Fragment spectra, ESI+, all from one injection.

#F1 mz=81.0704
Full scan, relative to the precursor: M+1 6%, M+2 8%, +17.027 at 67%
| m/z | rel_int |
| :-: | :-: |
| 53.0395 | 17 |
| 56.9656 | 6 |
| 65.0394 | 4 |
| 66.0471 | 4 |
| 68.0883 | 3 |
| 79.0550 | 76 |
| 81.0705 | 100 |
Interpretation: Ion formula C6H9+; adduct and structure open. Retention 4.3 min. Collision energy 40.

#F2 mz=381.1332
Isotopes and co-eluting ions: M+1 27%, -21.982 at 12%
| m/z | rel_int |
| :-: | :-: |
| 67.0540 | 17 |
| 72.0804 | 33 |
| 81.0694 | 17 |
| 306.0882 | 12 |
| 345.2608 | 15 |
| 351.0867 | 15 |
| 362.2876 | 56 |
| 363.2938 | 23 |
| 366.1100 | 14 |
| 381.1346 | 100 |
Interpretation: Low-mass fragments fit 72.0804 C4H10N+, 67.0540 C5H7+. No confident formula. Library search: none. Retention 4.3 min. Collision energy 40.

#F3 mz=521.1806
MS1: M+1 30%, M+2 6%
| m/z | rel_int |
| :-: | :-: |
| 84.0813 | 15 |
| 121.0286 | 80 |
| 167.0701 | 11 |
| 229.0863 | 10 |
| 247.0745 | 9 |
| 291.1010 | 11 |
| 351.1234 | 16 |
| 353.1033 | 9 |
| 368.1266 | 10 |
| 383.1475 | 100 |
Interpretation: Low-mass fragments fit 84.0813 C5H10N+. No confident formula. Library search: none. Retention 4.3 min. Collision energy 40.

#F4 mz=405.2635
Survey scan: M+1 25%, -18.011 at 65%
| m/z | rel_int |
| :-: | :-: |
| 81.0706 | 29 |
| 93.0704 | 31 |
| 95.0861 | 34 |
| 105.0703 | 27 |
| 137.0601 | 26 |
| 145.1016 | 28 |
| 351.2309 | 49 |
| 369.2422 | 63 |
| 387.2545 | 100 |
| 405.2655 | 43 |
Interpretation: Likely formula C24H36O5 ([M+H]+, ion C24H37O5+). Retention 4.4 min. Collision energy 40.
Peak formulas, by exact mass: 81.0706 C6H9+; 93.0704 C7H9+; 95.0861 C7H11+; 105.0703 C8H9+; 137.0601 C8H9O2+; 145.1016 C11H13+; 369.2422 C24H33O3+ (2 H2O lost); 387.2545 C24H35O4+ (H2O lost); 405.2655 precursor

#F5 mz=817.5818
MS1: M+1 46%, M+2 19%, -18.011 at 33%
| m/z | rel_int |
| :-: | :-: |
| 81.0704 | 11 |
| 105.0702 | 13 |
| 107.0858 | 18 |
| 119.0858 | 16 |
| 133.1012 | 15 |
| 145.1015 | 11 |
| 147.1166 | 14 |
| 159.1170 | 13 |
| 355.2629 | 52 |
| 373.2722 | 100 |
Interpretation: Ion formula C48H81O10+; adduct and structure open. Retention 4.4 min. Collision energy 40.
Chance of each structure for C24H40O5 [2M+H]+: cholic acid, CC(CCC(=O)O)C1CCC2C3C(O)CC4CC(O)CCC4(C)C3CC(O)C12C, p=0.30; not listed, p=0.70
Peak formulas, by exact mass: 81.0704 C6H9+; 105.0702 C8H9+; 107.0858 C8H11+; 119.0858 C9H11+; 133.1012 C10H13+; 145.1015 C11H13+; 147.1166 C11H15+; 159.1170 C12H15+; 355.2629 C24H35O2+

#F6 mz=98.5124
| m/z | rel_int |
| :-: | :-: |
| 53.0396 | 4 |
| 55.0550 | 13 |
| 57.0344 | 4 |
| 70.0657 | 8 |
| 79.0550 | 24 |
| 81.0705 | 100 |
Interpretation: No confident formula. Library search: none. The spectrum may be mixed. Retention 4.4 min. Collision energy 40.

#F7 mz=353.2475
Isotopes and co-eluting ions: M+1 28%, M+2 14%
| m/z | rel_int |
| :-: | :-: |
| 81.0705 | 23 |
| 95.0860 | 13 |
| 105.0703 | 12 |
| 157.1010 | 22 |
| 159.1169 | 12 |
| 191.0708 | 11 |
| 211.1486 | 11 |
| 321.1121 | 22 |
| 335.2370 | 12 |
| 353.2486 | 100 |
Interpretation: Tentative composition C24H33O2+. May be an in-source fragment. Retention 4.4 min. Collision energy 40.
Peak formulas, by exact mass: 81.0705 C6H9+; 95.0860 C7H11+; 105.0703 C8H9+; 157.1010 C12H13+ (C12H20O2 lost); 159.1169 C12H15+ (C12H18O2 lost); 211.1486 C16H19+ (C8H14O2 lost); 335.2370 C24H31O+ (H2O lost); 353.2486 precursor

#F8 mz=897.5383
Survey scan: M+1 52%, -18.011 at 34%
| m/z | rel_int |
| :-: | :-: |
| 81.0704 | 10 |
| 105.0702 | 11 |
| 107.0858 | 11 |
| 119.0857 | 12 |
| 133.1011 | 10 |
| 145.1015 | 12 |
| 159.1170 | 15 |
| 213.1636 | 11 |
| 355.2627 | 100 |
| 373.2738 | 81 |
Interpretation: Low-mass fragments fit 159.1170 C12H15+, 145.1015 C11H13+, 133.1011 C10H13+, 119.0857 C9H11+, 107.0858 C8H11+, 105.0702 C8H9+, 81.0704 C6H9+. No confident formula. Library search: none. Retention 4.4 min. Collision energy 40.

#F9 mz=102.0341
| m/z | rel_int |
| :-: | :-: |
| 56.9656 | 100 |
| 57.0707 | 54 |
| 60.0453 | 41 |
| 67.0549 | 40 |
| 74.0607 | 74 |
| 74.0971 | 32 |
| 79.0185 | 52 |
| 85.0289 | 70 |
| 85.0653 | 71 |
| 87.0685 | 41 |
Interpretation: No confident formula. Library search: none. Retention 4.4 min. Collision energy 40.

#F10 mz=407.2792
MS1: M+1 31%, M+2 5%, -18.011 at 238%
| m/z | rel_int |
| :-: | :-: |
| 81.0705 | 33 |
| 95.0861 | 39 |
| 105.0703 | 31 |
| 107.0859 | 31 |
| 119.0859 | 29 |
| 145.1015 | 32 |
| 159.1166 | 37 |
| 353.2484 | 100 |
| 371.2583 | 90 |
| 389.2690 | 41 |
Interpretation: Likely formula C24H38O5 ([M+H]+, ion C24H39O5+). Class: Steroids and steroid derivatives. Retention 4.4 min. Collision energy 40.
Chance of each structure for C24H38O5 [M+H]+: CC(CCC(=O)O)C1CCC2C3C(=O)C(O)C4CC(O)CCC4(C)C3CCC12C, p=0.05; 3alpha,12beta-Dihydroxy-11-oxo-5beta-cholan-24-oic Acid, CC(CCC(=O)O)C1CCC2C3CCC4CC(O)CCC4(C)C3C(=O)C(O)C12C, p=0.04; CC(CCC(=O)O)C1CCC2C3C(=O)CC4CC(O)CCC4(C)C3C(O)CC12C, p=0.03; CC12CCC(O)CC1C(=O)CC1C2CCC2(C)C(C(CO)CCC(=O)O)CCC12 (in silico), p=0.03; not listed, p=0.85
Peak formulas, by exact mass: 81.0705 C6H9+; 95.0861 C7H11+; 105.0703 C8H9+; 107.0859 C8H11+; 119.0859 C9H11+; 145.1015 C11H13+; 159.1166 C12H15+; 353.2484 C24H33O2+ (3 H2O lost); 371.2583 C24H35O3+ (2 H2O lost); 389.2690 C24H37O4+ (H2O lost)

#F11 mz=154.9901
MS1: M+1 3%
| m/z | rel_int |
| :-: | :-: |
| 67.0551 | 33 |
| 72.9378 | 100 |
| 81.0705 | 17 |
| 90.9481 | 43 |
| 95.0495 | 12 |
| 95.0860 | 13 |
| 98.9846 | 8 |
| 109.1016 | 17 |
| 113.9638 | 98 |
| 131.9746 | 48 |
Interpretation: Likely iron adduct ion: FeC4H7N2O+. Retention 4.4 min. Collision energy 40.

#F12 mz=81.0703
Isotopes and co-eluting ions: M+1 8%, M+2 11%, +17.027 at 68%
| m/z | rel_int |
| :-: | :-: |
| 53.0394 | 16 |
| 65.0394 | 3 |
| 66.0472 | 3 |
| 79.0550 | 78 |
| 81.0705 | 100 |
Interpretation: Ion formula C6H9+; adduct and structure open. May be an in-source fragment. Retention 4.4 min. Collision energy 40.

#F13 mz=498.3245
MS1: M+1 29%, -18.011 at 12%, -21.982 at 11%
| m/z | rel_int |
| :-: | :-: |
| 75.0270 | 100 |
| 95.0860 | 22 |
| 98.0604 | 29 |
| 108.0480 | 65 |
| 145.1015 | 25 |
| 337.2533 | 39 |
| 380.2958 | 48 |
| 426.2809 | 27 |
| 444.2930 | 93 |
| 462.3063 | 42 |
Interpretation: [M+H]+ of C27H47NO5S; best candidate, uncertain: CC(CCC(=O)NCCS(C)=O)C1CCC2C3C(O)CC4CC(O)CCC4(C)C3CC(O)C12C. Retention 4.4 min. Collision energy 40.
Chance of each structure for C27H47NO5S [M+H]+: CC(CCC(=O)NCCS(C)=O)C1CCC2C3C(O)CC4CC(O)CCC4(C)C3CC(O)C12C, p=0.56; not listed, p=0.44
Peak formulas, by exact mass: 75.0270 C3H7S+; 95.0860 C7H11+; 98.0604 C5H8NO+; 108.0480 C3H10NOS+; 145.1015 C11H13+; 337.2533 C24H33O+ (C3H15NO4S lost); 380.2958 C26H38NO+ (CH10O4S lost); 426.2809 C24H42O4S+•; 444.2930 C27H42NO2S+ (3 H2O lost); 462.3063 C27H44NO3S+ (2 H2O lost)

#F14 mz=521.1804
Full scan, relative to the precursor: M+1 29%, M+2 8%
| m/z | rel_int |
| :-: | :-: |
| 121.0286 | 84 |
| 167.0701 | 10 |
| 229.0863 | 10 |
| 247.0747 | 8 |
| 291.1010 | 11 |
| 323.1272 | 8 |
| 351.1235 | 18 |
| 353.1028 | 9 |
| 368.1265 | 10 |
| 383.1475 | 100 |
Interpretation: Ion formula C29H29O9+; adduct and structure open. Retention 4.5 min. Collision energy 40.
Peak formulas, by exact mass: 121.0286 C7H5O2+; 167.0701 C9H11O3+; 229.0863 C14H13O3+; 351.1235 C21H19O5+ (C8H10O4 lost); 353.1028 C20H17O6+ (C9H12O3 lost)

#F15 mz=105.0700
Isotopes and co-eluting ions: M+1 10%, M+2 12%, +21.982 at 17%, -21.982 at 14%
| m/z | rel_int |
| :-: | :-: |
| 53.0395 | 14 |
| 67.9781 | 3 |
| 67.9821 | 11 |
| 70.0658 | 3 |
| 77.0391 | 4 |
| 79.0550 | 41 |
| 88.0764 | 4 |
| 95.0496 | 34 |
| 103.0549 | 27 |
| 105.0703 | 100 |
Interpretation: Ion formula C8H9+; adduct and structure open. Retention 4.5 min. Collision energy 40.

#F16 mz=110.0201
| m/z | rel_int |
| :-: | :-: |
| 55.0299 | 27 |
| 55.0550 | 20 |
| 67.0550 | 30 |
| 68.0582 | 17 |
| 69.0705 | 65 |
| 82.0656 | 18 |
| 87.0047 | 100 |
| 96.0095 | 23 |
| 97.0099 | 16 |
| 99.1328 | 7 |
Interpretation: No confident formula. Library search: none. Retention 4.5 min. Collision energy 40.

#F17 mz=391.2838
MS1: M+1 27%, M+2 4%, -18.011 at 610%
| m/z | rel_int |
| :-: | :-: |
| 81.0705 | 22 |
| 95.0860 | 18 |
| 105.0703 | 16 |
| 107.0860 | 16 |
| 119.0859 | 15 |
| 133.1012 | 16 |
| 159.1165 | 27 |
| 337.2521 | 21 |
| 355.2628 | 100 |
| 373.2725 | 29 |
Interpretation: Likely formula C24H38O4 ([M+H]+, ion C24H39O4+). Retention 4.5 min. Collision energy 40.
Chance of each structure for C24H38O4 [M+H]+: CC(CCC(=O)O)C1CCC2C3CC(=O)C4CC(O)CCC4(C)C3CCC12C, p=0.09; 3beta,7beta-Dihydroxychol-5-en-24-oic Acid, CC(CCC(=O)O)C1CCC2C3C(O)C=C4CC(O)CCC4(C)C3CCC12C, p=0.05; not listed, p=0.86
Peak formulas, by exact mass: 81.0705 C6H9+; 95.0860 C7H11+; 105.0703 C8H9+; 107.0860 C8H11+; 119.0859 C9H11+; 133.1012 C10H13+; 159.1165 C12H15+

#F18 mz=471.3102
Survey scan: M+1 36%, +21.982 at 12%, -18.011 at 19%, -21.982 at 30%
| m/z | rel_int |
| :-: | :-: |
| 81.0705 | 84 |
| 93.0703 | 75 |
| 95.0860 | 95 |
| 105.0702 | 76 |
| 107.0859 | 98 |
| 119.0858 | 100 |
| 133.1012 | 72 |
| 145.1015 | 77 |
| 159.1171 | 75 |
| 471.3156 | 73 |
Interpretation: Low-mass fragments fit 159.1171 C12H15+, 145.1015 C11H13+, 133.1012 C10H13+, 119.0858 C9H11+, 107.0859 C8H11+, 105.0702 C8H9+, 95.0860 C7H11+, 93.0703 C7H9+, 81.0705 C6H9+. No confident formula. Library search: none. Retention 4.5 min. Collision energy 40.

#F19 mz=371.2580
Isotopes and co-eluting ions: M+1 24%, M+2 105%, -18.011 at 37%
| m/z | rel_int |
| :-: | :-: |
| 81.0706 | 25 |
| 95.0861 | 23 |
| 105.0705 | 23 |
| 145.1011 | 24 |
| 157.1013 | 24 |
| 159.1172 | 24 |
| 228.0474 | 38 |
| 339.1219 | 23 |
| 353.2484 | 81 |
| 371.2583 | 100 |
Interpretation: Likely formula C24H38O5 ([M+H-2H2O]+, ion C24H35O3+). Retention 4.5 min. Collision energy 40.
Chance of each structure for C24H38O5 [M+H-2H2O]+: CC(CCC(=O)O)C1CCC2C3=C(CC(O)C21C)C1(C)CCC(O)CC1CC3O, p=0.10; not listed, p=0.90
Peak formulas, by exact mass: 81.0706 C6H9+; 95.0861 C7H11+; 105.0705 C8H9+; 145.1011 C11H13+; 157.1013 C12H13+; 159.1172 C12H15+; 353.2484 C24H33O2+ (H2O lost); 371.2583 precursor

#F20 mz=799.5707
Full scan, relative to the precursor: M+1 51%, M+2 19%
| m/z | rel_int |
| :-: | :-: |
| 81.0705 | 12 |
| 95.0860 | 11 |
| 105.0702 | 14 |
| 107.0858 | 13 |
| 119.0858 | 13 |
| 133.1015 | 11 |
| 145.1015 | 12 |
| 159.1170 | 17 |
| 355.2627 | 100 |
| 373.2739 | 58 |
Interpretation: Low-mass fragments fit 159.1170 C12H15+, 145.1015 C11H13+, 133.1015 C10H13+, 119.0858 C9H11+, 107.0858 C8H11+, 105.0702 C8H9+, 95.0860 C7H11+, 81.0705 C6H9+. No confident formula. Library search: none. Retention 4.5 min. Collision energy 40.

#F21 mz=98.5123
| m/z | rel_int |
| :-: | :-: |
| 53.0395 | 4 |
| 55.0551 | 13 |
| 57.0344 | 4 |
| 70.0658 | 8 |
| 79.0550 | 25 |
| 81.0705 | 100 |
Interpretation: No confident formula. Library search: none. The spectrum may be mixed. Retention 4.5 min. Collision energy 40.

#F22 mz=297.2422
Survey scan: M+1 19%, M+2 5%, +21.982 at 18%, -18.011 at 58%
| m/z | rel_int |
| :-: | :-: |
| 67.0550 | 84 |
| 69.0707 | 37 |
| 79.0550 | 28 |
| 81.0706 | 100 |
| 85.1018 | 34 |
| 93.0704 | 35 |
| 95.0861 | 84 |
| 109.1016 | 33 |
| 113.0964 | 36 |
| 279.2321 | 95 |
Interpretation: A weak lead: FA 18:1;O2, C18H34O4, [M+H-H2O]+. Retention 4.5 min. Collision energy 40.
Peak formulas, by exact mass: 67.0550 C5H7+; 69.0707 C5H9+; 79.0550 C6H7+; 81.0706 C6H9+; 85.1018 C6H13+; 93.0704 C7H9+; 95.0861 C7H11+; 109.1016 C8H13+ (C10H20O3 lost); 113.0964 C7H13O+ (C11H20O2 lost); 279.2321 C18H31O2+ (H2O lost)

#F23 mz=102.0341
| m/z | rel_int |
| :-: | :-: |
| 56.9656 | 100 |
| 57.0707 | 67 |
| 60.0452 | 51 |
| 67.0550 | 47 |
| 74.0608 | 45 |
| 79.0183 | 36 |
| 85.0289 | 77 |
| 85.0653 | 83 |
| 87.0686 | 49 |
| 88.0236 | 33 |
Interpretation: No confident formula. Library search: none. Retention 4.5 min. Collision energy 40.

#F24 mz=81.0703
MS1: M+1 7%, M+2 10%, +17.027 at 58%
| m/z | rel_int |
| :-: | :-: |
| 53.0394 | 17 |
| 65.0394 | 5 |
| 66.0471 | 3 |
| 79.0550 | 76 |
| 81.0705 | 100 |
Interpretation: Ion formula C6H9+; adduct and structure open. Retention 4.6 min. Collision energy 40.

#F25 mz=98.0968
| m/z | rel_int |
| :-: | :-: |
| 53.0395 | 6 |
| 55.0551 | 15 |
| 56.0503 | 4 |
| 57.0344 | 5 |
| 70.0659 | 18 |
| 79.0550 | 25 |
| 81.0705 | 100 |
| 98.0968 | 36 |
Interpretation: Likely formula C6H11N ([M+H]+, ion C6H12N+). The spectrum may be mixed. Retention 4.6 min. Collision energy 40.
Peak formulas, by exact mass: 53.0395 C4H5+ (C2H7N lost); 55.0551 C4H7+ (C2H5N lost); 56.0503 C3H6N+ (C3H6 lost); 70.0659 C4H8N+ (C2H4 lost); 81.0705 C6H9+ (NH3 lost); 98.0968 precursor

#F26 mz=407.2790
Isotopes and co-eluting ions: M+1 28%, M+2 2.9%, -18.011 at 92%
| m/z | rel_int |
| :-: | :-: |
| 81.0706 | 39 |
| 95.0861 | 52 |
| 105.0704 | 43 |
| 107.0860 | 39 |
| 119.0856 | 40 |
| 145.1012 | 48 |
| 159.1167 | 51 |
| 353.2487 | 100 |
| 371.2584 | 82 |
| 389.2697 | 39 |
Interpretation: Likely formula C24H38O5 ([M+H]+, ion C24H39O5+). Retention 4.6 min. Collision energy 40.
Chance of each structure for C24H38O5 [M+H]+: CC(CCC(=O)O)C1CCC2C3C(=O)C(O)C4CC(O)CCC4(C)C3CCC12C, p=0.05; 3alpha,12beta-Dihydroxy-11-oxo-5beta-cholan-24-oic Acid, CC(CCC(=O)O)C1CCC2C3CCC4CC(O)CCC4(C)C3C(=O)C(O)C12C, p=0.04; CC(CCC(=O)O)C1CCC2C3C(=O)CC4CC(O)CCC4(C)C3C(O)CC12C, p=0.03; CC12CCC(O)CC1C(=O)CC1C2CCC2(C)C(C(CO)CCC(=O)O)CCC12 (in silico), p=0.03; not listed, p=0.85
Peak formulas, by exact mass: 81.0706 C6H9+; 95.0861 C7H11+; 105.0704 C8H9+; 107.0860 C8H11+; 119.0856 C9H11+; 145.1012 C11H13+; 159.1167 C12H15+; 353.2487 C24H33O2+ (3 H2O lost); 371.2584 C24H35O3+ (2 H2O lost); 389.2697 C24H37O4+ (H2O lost)

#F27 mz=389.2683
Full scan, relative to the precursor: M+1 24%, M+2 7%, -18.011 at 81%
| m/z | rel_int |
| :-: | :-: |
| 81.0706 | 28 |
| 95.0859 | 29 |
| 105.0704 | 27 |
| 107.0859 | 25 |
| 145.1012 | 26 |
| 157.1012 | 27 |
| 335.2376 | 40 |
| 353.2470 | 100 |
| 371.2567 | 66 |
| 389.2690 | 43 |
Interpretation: Ion formula C24H37O4+; adduct and structure open. Class: Steroids and steroid derivatives. Retention 4.6 min. Collision energy 40.
Peak formulas, by exact mass: 81.0706 C6H9+; 95.0859 C7H11+; 105.0704 C8H9+; 107.0859 C8H11+; 145.1012 C11H13+; 157.1012 C12H13+; 335.2376 C24H31O+ (3 H2O lost); 389.2690 precursor

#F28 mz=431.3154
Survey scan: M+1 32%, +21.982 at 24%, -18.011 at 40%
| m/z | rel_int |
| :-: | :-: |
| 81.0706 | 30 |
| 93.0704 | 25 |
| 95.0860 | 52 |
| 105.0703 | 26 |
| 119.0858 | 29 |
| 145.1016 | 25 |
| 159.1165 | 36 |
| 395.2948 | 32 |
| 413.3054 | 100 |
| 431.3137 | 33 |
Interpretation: [M+H-2H2O]+ of C27H46O6; probably CC(CCCC(CO)C(=O)O)C1CCC2C3C(O)CC4CC(O)CCC4(C)C3CC(O)C12C or a near isomer. Class: Steroids and steroid derivatives. Retention 4.6 min. Collision energy 40.
Chance of each structure for C27H46O6 [M+H-2H2O]+: CC(CCCC(CO)C(=O)O)C1CCC2C3C(O)CC4CC(O)CCC4(C)C3CC(O)C12C, p=0.32; CC(CCC(O)C(C)C(=O)O)C1CCC2C3C(O)CC4CC(O)CCC4(C)C3CC(O)C12C, p=0.07; CC(CC(O)CC(C)C1CCC2C3C(O)CC4CC(O)CCC4(C)C3CC(O)C12C)C(=O)O, p=0.04; not listed, p=0.57
Peak formulas, by exact mass: 81.0706 C6H9+; 93.0704 C7H9+; 95.0860 C7H11+; 105.0703 C8H9+; 119.0858 C9H11+; 145.1016 C11H13+; 159.1165 C12H15+; 395.2948 C27H39O2+ (2 H2O lost); 413.3054 C27H41O3+ (H2O lost); 431.3137 precursor

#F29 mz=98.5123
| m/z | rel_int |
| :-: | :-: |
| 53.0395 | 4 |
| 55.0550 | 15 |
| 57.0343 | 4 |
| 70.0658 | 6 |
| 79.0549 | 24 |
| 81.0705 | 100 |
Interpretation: No confident formula. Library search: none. The spectrum may be mixed. Retention 4.6 min. Collision energy 40.

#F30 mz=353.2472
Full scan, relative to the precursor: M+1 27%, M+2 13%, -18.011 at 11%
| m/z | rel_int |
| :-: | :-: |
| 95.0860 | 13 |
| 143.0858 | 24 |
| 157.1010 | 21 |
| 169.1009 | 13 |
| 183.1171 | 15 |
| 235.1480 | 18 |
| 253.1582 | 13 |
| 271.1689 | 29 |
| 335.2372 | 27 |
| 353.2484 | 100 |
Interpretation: Ion formula C24H33O2+; adduct and structure open. May be an in-source fragment. Retention 4.6 min. Collision energy 40.
Peak formulas, by exact mass: 95.0860 C7H11+; 143.0858 C11H11+; 157.1010 C12H13+ (C12H20O2 lost); 169.1009 C13H13+ (C11H20O2 lost); 183.1171 C14H15+ (C10H18O2 lost); 235.1480 C18H19+ (C6H14O2 lost); 335.2372 C24H31O+ (H2O lost); 353.2484 precursor

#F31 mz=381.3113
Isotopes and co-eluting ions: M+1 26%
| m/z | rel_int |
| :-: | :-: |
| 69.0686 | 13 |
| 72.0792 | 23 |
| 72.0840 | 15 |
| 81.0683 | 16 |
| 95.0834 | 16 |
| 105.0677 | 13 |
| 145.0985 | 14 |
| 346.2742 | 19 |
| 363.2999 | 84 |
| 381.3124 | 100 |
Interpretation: Tentative composition C22H41N2O3+. This ion alone may not settle the call. Retention 4.7 min. Collision energy 40.

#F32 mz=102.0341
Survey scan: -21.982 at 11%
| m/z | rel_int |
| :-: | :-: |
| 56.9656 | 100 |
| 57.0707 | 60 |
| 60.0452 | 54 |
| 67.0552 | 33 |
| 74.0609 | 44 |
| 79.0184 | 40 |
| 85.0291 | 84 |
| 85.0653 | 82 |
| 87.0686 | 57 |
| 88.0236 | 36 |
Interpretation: No confident formula. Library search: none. Retention 4.7 min. Collision energy 40.

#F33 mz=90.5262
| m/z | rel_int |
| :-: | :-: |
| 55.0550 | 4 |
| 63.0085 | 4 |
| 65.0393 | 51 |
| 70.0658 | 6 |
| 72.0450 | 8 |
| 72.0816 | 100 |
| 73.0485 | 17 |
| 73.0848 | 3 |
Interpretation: No confident formula. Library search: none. The spectrum may be mixed. Retention 4.7 min. Collision energy 40.

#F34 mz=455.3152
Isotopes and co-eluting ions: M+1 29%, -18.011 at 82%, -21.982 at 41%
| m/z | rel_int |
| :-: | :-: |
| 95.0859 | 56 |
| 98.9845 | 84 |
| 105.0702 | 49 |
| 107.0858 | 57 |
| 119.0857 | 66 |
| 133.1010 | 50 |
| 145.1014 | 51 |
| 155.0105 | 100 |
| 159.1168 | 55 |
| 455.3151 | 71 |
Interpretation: Ion formula C29H43O4+; adduct and structure open. Retention 4.7 min. Collision energy 40.
Chance of each structure for C29H42O4 [M+H]+: C=C1C(O)CCC2(C)C1CCC1(C)C2C2OC2C23OC(=O)C4(CCC(C)(C)CC42)CCC13C, p=0.06; C=C(C)C1CCC2(C)C3C(CC4C5C(C(=C)C)CCC5(C(=O)O)CCC42C)OC(=O)CCC13, p=0.06; not listed, p=0.88
Peak formulas, by exact mass: 95.0859 C7H11+; 105.0702 C8H9+; 107.0858 C8H11+; 119.0857 C9H11+; 133.1010 C10H13+; 145.1014 C11H13+; 159.1168 C12H15+; 455.3151 precursor

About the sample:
Species: Mus musculus
Mass spectrometer: ABI Sciex 5600 TripleTOF
Preparation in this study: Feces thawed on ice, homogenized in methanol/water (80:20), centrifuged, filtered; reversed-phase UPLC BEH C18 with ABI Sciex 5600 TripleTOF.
Treatment: ovariectomy plus saline injection
Material: Feces
Run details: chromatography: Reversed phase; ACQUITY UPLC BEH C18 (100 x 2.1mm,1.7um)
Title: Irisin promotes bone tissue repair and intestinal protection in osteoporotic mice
